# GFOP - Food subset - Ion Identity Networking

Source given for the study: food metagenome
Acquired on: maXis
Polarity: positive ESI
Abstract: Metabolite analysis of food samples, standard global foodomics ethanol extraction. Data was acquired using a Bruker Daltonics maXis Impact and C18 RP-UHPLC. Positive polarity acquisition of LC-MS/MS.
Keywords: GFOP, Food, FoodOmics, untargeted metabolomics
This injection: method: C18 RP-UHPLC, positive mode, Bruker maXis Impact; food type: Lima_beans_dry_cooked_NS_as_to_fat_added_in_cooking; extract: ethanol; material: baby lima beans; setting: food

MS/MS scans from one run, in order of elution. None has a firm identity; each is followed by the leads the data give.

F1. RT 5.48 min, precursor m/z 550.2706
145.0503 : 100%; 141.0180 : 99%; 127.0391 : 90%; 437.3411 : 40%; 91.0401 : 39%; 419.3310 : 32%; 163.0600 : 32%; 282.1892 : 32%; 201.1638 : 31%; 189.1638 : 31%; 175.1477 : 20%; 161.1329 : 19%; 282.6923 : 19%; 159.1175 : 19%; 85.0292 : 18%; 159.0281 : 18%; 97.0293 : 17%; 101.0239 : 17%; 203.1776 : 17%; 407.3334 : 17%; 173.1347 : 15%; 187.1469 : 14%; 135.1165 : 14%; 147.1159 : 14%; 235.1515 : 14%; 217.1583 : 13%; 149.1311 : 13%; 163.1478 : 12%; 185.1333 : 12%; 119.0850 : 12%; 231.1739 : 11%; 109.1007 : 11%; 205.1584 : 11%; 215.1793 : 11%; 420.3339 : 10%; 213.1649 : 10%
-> Small ions: 163.1478 C12H19+, 161.1329 C12H17+, 159.1175 C12H15+, 135.1165 C10H15+, 127.0391 C6H7O3+, 109.1007 C8H13+, 101.0239 C4H5O3+.

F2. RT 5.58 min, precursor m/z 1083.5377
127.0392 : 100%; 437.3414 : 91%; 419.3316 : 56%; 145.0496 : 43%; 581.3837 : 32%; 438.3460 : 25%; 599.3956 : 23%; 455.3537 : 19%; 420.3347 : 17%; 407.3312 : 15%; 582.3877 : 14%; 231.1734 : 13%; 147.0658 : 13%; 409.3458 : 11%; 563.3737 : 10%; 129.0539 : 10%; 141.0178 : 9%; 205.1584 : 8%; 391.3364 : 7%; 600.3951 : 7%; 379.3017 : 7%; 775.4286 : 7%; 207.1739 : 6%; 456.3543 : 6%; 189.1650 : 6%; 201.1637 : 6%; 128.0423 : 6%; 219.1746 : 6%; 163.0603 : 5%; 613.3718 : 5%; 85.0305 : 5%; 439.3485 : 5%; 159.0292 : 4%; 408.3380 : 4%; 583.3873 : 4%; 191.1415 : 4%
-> [M+H]+ of C54H82O22; a weak lead is CC1=C(O)C(=O)CC(OC2CC(C)(C)CC3C4=CCC5C6(C)CCC(OC7OC(C(=O)O)C(O)C(O)C7OC7OC(CO)C(O)C(O)C7OC7OC(C)C(O)C(O)C7O)C(C)(CO)C6CCC5(C)C4(C)CCC23C=O)O1 or something close to it. Estimated probability 0.52.
Candidates, with the chance of each: CC1=C(O)C(=O)CC(OC2CC(C)(C)CC3C4=CCC5C6(C)CCC(OC7OC(C(=O)O)C(O)C(O)C7OC7OC(CO)C(O)C(O)C7OC7OC(C)C(O)C(O)C7O)C(C)(CO)C6CCC5(C)C4(C)CCC23C=O)O1 as [M+H]+, p=0.16; CC1OC(OC2C(OC3C(OC4CCC5(C)C(CCC6(C)C5CC=C5C7CC(C)(COC8OC(CO)C(O)C(O)C8O)CC(=O)C7(C)CCC56C)C4(C)CO)OC(C(=O)O)C(O)C3O)OC(CO)C(O)C2O)C(O)C(O)C1O as [M+H-2H2O]+, p=0.03; none of these, p=0.81

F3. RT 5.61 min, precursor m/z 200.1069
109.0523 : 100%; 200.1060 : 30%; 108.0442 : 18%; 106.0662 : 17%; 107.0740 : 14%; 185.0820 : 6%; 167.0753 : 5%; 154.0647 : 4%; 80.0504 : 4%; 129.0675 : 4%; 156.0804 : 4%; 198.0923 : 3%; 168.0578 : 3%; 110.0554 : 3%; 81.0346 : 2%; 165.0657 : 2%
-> [M+H]+ of C13H13NO; a weak lead is 3-(4-methylanilino)phenol, Cc1ccc(Nc2cccc(O)c2)cc1 or something close to it. Estimated probability 0.50.

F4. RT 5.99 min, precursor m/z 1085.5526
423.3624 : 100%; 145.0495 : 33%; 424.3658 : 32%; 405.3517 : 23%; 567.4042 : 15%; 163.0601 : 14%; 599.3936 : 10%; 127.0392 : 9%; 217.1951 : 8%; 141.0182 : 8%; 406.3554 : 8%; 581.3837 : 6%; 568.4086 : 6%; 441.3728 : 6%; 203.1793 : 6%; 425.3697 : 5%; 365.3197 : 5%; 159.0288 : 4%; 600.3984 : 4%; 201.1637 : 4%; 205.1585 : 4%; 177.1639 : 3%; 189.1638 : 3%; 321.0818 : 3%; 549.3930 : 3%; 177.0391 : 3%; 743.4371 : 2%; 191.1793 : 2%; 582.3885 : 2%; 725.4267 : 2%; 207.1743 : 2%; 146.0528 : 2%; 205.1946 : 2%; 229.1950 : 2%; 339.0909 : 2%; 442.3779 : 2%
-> Likely CC1=C(O)C(=O)CC(OC2CC(C)(C)CC3C4=CCC5C6(C)CCC(OC7OC(C(=O)O)C(O)C(O)C7OC7OC(CO)C(O)C(O)C7OC7OC(CO)C(O)C(O)C7O)C(C)(CO)C6CCC5(C)C4(C)CCC23C)O1 or a close isomer (C54H84O22, [M+H]+). Class: Prenol lipids. Estimated probability 0.70.
Candidates for C54H84O22 [M+H]+, with the chance of each: CC1=C(O)C(=O)CC(OC2CC(C)(C)CC3C4=CCC5C6(C)CCC(OC7OC(C(=O)O)C(O)C(O)C7OC7OC(CO)C(O)C(O)C7OC7OC(CO)C(O)C(O)C7O)C(C)(CO)C6CCC5(C)C4(C)CCC23C)O1, p=0.70; CC1=C(O)C(=O)CC(OC23CCC(C)(C)CC2C2=CCC4C5(C)CCC(OC6OC(C(=O)O)C(O)C(O)C6OC6OC(CO)C(O)C(O)C6OC6OC(CO)C(O)C(O)C6O)C(C)(CO)C5CCC4(C)C2(C)CC3C)O1, p=0.07; none of these, p=0.23

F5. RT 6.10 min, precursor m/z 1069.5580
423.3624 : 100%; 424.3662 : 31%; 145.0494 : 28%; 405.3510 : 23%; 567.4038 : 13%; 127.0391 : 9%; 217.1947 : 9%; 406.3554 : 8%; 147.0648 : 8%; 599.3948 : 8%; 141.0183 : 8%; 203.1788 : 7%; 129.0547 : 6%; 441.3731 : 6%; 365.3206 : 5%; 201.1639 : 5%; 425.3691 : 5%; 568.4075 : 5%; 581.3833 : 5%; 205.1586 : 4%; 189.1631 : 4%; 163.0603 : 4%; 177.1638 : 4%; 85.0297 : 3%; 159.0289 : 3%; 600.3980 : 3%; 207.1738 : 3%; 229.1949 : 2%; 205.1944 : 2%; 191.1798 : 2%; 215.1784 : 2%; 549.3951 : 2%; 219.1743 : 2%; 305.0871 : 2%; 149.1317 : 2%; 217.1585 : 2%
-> Likely Soyasaponin bg, CC1=C(O)C(=O)CC(OC2CC(C)(C)CC3C4=CCC5C6(C)CCC(OC7OC(C(=O)O)C(O)C(O)C7OC7OC(CO)C(O)C(O)C7OC7OC(C)C(O)C(O)C7O)C(C)(CO)C6CCC5(C)C4(C)CCC23C)O1 or a close isomer (C54H84O21, [M+H]+). Estimated probability 0.72.
Candidates for C54H84O21 [M+H]+, with the chance of each: Soyasaponin bg, CC1=C(O)C(=O)CC(OC2CC(C)(C)CC3C4=CCC5C6(C)CCC(OC7OC(C(=O)O)C(O)C(O)C7OC7OC(CO)C(O)C(O)C7OC7OC(C)C(O)C(O)C7O)C(C)(CO)C6CCC5(C)C4(C)CCC23C)O1, p=0.72; none of these, p=0.28

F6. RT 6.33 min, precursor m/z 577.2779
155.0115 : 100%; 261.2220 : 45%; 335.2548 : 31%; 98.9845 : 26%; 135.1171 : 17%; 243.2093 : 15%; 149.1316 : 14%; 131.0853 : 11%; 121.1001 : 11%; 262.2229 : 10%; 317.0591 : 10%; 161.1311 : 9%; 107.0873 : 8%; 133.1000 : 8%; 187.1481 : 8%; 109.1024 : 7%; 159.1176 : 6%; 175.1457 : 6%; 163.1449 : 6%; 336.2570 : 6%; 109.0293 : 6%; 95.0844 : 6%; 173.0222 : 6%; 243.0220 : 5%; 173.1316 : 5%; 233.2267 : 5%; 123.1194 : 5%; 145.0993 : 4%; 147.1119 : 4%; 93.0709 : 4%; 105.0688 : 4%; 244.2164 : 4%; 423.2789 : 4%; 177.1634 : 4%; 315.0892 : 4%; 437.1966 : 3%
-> A weak lead: LPI 18:3, C27H47O12P, [M+H-H2O]+. Another ion of the same compound would help confirm this. Estimated probability 0.50.

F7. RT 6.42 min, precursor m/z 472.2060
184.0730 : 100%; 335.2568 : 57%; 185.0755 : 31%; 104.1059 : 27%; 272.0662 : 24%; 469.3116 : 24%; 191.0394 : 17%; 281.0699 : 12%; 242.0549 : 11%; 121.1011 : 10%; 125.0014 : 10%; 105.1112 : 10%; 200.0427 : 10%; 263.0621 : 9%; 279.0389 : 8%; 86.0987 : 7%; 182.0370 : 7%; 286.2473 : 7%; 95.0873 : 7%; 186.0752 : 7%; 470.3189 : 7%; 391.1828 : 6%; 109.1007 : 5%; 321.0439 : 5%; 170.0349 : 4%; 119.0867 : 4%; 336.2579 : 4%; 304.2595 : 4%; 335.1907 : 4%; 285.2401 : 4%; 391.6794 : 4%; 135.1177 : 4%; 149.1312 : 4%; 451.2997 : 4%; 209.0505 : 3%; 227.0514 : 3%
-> Small ions: 121.1011 C9H13+, 109.1007 C8H13+.

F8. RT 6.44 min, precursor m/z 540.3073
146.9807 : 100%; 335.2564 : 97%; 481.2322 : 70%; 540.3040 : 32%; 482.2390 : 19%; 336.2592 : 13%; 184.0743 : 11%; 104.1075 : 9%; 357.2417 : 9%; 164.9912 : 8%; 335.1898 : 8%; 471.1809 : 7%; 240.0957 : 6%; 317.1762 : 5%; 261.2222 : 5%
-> The ion is C26H48NNaO7P+. Estimated probability 0.98.
